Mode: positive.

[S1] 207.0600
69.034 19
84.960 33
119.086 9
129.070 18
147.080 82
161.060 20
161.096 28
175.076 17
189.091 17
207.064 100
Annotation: By mass alone: 129.070 C10H9+, 119.086 C9H11+, 69.034 C4H5O+. Eluted at 126 s.

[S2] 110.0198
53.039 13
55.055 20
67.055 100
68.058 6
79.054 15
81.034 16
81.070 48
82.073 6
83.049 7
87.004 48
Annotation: Likely magnesium adduct ion: MgC2H4N3O+. This scan alone may not settle the call. (p = 0.90). Eluted at 140 s.

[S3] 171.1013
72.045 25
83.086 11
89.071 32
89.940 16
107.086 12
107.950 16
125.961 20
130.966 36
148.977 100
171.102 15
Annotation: C9H15O3+; most likely C9H14O3 as [M+H]+. No structure assigned. Much of the strong signal is not assigned to this ion. Eluted at 133 s.

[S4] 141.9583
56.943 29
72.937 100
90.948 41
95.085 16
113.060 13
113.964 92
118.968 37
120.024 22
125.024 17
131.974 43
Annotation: Reads as inorganic or metal-containing ion. (p = 0.80). Eluted at 136 s.

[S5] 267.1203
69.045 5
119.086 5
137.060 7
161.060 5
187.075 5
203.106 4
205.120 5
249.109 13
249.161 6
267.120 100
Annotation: Losses from the precursor: H2O to 249.109, CH2O2 + H2O to 203.106. By mass alone: 69.045 C3H5N2+. Eluted at 151 s.

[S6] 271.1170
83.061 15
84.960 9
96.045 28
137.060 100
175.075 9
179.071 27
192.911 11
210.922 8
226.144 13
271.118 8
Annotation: Tentative composition C13H19O6+. (p = 0.61). Eluted at 149 s.
Assigned peaks: 271.118 C13H19O6+ precursor | 179.071 C10H11O3+ loss of C3H8O3 | 175.075 C11H11O2+ loss of C2H8O4 | 137.060 C8H9O2+
Candidates for C13H18O6 [M+H]+, with the chance of each: COC(=O)CC1(C(=O)OC)C=C(OC)CC(OC)=C1 5% | COc1cc(CCC(=O)OCC(O)CO)ccc1O (in silico) 5% | COC(=O)CC1C(O)=C(O)C=CC1(C)CC(=O)OC 4% | none of these 86%

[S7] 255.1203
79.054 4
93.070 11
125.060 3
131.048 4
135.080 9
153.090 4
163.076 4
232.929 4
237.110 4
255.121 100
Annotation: Tentative composition C11H20NaO5+. The call may need more than this one scan. (p = 0.57). Eluted at 153 s.
Assigned peaks: 255.121 C11H20NaO5+ precursor | 237.110 C11H18NaO4+ loss of H2O | 163.076 C10H11O2+ loss of CH9NaO3 | 135.080 C9H11O+ | 131.048 C9H7O+ | 125.060 C7H9O2+ | 93.070 C7H9+ | 79.054 C6H7+

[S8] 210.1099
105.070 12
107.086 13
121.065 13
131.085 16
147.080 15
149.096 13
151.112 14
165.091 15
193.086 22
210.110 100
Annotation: Composition C9H17NNaO3+; not identified further. This ion alone may not settle the call. Eluted at 154 s.

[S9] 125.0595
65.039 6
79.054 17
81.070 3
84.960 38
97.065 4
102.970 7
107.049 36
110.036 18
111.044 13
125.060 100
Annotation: Composition C7H9O2+; not identified further. Class: Phenols. (p = 1.00). Eluted at 149 s.
Assigned peaks: 125.060 C7H9O2+ precursor | 111.044 C6H7O2+ loss of CH2 | 110.036 C6H6O2+• | 107.049 C7H7O+ loss of H2O | 97.065 C6H9O+ loss of CO | 81.070 C6H9+ loss of CO2 | 79.054 C6H7+ loss of CH2O2 | 65.039 C5H5+ loss of C2H4O2
Candidates for C7H8O2 [M+H]+, with the chance of each: Guaiacol, COc1ccccc1O 32% | 4-Methylcatechol, Cc1ccc(O)c(O)c1 5% | Methylhydroquinone, Cc1cc(O)ccc1O 4% | 4-Methoxyphenol, COc1ccc(O)cc1 4% | 3-methylcatechol, Cc1cccc(O)c1O 3% | none of these 52%

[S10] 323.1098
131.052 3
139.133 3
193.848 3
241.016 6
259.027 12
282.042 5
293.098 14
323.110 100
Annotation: Tentative composition C14H20NaO7+. This scan alone may not settle the call. Eluted at 143 s.

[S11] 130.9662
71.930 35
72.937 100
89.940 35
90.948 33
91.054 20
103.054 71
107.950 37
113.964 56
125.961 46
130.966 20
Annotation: Reads as inorganic or metal-containing ion. (p = 0.80). Eluted at 126 s.

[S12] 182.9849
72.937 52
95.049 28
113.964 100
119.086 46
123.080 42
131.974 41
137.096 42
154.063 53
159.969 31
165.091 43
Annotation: Likely iron adduct ion: FeC5H7N2O2+. This scan alone may not settle the call. (p = 0.92). Eluted at 124 s.

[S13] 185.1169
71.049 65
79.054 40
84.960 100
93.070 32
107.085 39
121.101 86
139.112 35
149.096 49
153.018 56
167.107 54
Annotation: C10H17O3+; most likely C10H16O3 as [M+H]+. No structure assigned. (p = 0.72). Eluted at 153 s.
Assigned peaks: 167.107 C10H15O2+ loss of H2O | 149.096 C10H13O+ loss of 2 H2O | 139.112 C9H15O+ loss of CH2O2 | 121.101 C9H13+ loss of CH2O2 + H2O | 107.085 C8H11+ loss of C2H6O3 | 93.070 C7H9+ loss of C3H8O3 | 79.054 C6H7+ | 71.049 C4H7O+

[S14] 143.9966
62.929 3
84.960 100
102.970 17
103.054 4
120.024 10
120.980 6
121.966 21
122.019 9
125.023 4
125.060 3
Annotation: Reads as inorganic or metal-containing ion. (p = 0.80). Eluted at 142 s.

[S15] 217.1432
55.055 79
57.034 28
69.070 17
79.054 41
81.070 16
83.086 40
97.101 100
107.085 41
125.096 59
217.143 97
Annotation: A weak lead: MG 8:0;O, C11H22O5, [M+H-H2O]+. (p = 0.77). Eluted at 156 s.
Assigned peaks: 217.143 C11H21O4+ precursor | 125.096 C8H13O+ loss of C3H8O3 | 107.085 C8H11+ | 97.101 C7H13+ | 83.086 C6H11+ | 81.070 C6H9+ | 79.054 C6H7+ | 69.070 C5H9+ | 57.034 C3H5O+ | 55.055 C4H7+

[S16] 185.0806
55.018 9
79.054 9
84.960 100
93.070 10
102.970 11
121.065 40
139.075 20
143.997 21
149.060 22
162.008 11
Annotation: Composition C9H13O4+; not identified further. Much of the strong signal is not assigned to this ion. Eluted at 133 s.

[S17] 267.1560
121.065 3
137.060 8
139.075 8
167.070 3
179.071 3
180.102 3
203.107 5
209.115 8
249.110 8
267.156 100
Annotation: No annotation. Eluted at 154 s.

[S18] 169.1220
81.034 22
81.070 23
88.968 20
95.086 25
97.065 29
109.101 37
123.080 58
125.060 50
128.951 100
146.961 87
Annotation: C10H17O2+; most likely C10H16O2 as [M+H]+. No structure assigned. (p = 0.94). Eluted at 158 s.
Assigned peaks: 125.060 C7H9O2+ loss of C3H8 | 123.080 C8H11O+ loss of C2H6O | 109.101 C8H13+ loss of C2H4O2 | 97.065 C6H9O+ loss of C4H8O | 95.086 C7H11+ loss of C3H6O2 | 81.070 C6H9+ loss of C4H8O2 | 81.034 C5H5O+ loss of C5H12O

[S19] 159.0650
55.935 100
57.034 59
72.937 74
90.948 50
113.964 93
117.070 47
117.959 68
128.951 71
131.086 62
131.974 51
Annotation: Tentative composition C7H11O4+. This scan alone may not settle the call. Much of the strong signal is not assigned to this ion. Eluted at 149 s.

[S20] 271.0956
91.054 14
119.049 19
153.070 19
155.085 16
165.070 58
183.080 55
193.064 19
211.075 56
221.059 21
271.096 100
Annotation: Tentatively COc1cc(C=Cc2ccc(O)c(C=O)c2)ccc1O or a related isomer (C16H14O4, [M+H]+). Class: Stilbenes. (p = 0.50). Eluted at 158 s.
Assigned peaks: 271.096 C16H15O4+ precursor | 221.059 C15H9O2+ loss of CH6O2 | 211.075 C14H11O2+ loss of C2H4O2 | 193.064 C14H9O+ loss of C2H6O3 | 183.080 C13H11O+ loss of C3H4O3 | 165.070 C13H9+ | 155.085 C12H11+ | 153.070 C12H9+ | 119.049 C8H7O+ | 91.054 C7H7+
Candidates for C16H14O4 [M+H]+, with the chance of each: COc1cc(C=Cc2ccc(O)c(C=O)c2)ccc1O 12% | COc1cc(C=Cc2ccc(O)cc2)cc(C=O)c1O (in silico) 5% | none of these 83%

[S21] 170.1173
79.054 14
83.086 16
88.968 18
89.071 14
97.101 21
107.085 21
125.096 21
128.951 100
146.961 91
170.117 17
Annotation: Composition C9H16NO2+; not identified further. Much of the strong signal is not assigned to this ion. Eluted at 154 s.

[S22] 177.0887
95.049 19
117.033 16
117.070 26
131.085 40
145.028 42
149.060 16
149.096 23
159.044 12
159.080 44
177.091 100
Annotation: By mass alone: 95.049 C6H7O+. Eluted at 149 s.

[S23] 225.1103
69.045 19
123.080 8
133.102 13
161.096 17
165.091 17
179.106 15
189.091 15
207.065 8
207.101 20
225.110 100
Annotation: Losses from the precursor: CH2O2 to 179.106. By mass alone: 123.080 C8H11O+, 69.045 C3H5N2+. Eluted at 150 s.

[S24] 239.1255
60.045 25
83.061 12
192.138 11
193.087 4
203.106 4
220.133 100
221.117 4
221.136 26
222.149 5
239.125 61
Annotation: Tentative composition C11H20NaO4+. This ion alone may not settle the call. Eluted at 158 s.

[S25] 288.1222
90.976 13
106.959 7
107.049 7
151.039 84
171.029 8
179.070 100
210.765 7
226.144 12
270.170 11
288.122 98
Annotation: Tentative composition C16H18NO4+. (p = 0.72). Eluted at 140 s.
Assigned peaks: 288.122 C16H18NO4+ precursor | 179.070 C10H11O3+ | 151.039 C8H7O3+ | 107.049 C7H7O+

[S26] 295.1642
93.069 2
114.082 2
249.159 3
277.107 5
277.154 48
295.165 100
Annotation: C15H23N2O4+; most likely C15H22N2O4 as [M+H]+. No structure assigned. (p = 0.73). Eluted at 136 s.
Assigned peaks: 295.165 C15H23N2O4+ precursor | 277.154 C15H21N2O3+ loss of H2O | 249.159 C14H21N2O2+ loss of CH2O2 | 93.069 C7H9+
Candidates for C15H22N2O4 [M+H]+, with the chance of each: O=C1CCCN2CCCC(O)(C2=O)C2CCCC(=O)N2C1 14% | O=C1CCCN2CCCC(O)(CN3C(=O)CCCC13)C2=O 6% | O=C1C=CC(O)C2C3CCC[N+]4([O-])CCCC(O)(CN12)C34 3% | none of these 77%

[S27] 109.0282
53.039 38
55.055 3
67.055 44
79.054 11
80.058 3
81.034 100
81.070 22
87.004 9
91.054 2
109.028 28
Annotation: Tentatively 5-Hydroxymethyl-2-furancarboxaldehyde, O=Cc1ccc(CO)o1 or a related isomer (C6H6O3, [M+H-H2O]+). (p = 0.53). Eluted at 144 s.
Assigned peaks: 109.028 C6H5O2+ precursor | 81.034 C5H5O+ loss of CO | 53.039 C4H5+ loss of C2O2
Candidates, with the chance of each: 5-Hydroxymethyl-2-furancarboxaldehyde, O=Cc1ccc(CO)o1 as [M+H-H2O]+ 43% | 1,4-benzoquinone, O=C1C=CC(=O)C=C1 as [M+H]+ 4% | none of these 53%

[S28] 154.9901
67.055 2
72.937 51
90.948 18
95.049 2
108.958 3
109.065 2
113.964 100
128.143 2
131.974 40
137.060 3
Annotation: Reads as inorganic or metal-containing ion. (p = 0.80). Eluted at 129 s.

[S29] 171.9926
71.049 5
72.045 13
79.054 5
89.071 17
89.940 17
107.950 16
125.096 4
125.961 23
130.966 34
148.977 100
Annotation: Reads as inorganic or metal-containing ion. (p = 0.80). Eluted at 148 s.

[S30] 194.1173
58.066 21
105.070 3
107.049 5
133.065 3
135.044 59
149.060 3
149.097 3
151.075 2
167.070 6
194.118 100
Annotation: Tentatively (4-carboxyphenyl)methyl-trimethylazanium, C[N+](C)(C)Cc1ccc(C(=O)O)cc1 or a related isomer (C11H16NO2, [M]+). (p = 0.51). Eluted at 126 s.
Assigned peaks: 194.118 C11H16NO2+ precursor | 149.060 C9H9O2+ loss of C2H7N | 135.044 C8H7O2+ loss of C3H9N | 133.065 C9H9O+ loss of C2H7NO | 107.049 C7H7O+ loss of C4H9NO | 105.070 C8H9+ loss of C3H7NO2 | 58.066 C3H8N+
Candidates for C11H16NO2 [M]+, with the chance of each: (4-carboxyphenyl)methyl-trimethylazanium, C[N+](C)(C)Cc1ccc(C(=O)O)cc1 46% | (3-carboxyphenyl)methyl-trimethylazanium, C[N+](C)(C)Cc1cccc(C(=O)O)c1 6% | none of these 48%

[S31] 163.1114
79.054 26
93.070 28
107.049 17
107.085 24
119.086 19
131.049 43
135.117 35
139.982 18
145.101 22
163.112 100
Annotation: Composition C11H15O+; not identified further. (p = 1.00). Eluted at 159 s.
Assigned peaks: 163.112 C11H15O+ precursor | 145.101 C11H13+ loss of H2O | 135.117 C10H15+ loss of CO | 119.086 C9H11+ loss of C2H4O | 107.085 C8H11+ loss of C3H4O | 107.049 C7H7O+ loss of C4H8 | 93.070 C7H9+ loss of C4H6O | 79.054 C6H7+ loss of C5H8O

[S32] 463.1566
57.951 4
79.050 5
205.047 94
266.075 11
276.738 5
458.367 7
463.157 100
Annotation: Tentative composition C21H28NaO10+. (p = 0.73). Eluted at 137 s.
Assigned peaks: 463.157 C21H28NaO10+ precursor | 266.075 C11H15NaO6+• | 205.047 C9H10NaO4+

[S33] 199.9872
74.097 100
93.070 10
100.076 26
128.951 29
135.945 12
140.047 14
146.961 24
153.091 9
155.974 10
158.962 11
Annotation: Reads as inorganic or metal-containing ion. (p = 0.80). Eluted at 145 s.

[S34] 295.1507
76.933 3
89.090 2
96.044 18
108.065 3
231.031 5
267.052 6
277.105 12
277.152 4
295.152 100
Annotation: By mass alone: 108.065 C3H10NO3+. Eluted at 146 s.

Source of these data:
Mass spectrometer: Q Exactive
Preparation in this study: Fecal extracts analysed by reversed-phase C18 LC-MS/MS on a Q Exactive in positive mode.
Run details: run type: medium control
Title: ONR Primary - Rat - fecal
Keywords: ONR, Stool, metabolomics, sleep, GNPS
Repository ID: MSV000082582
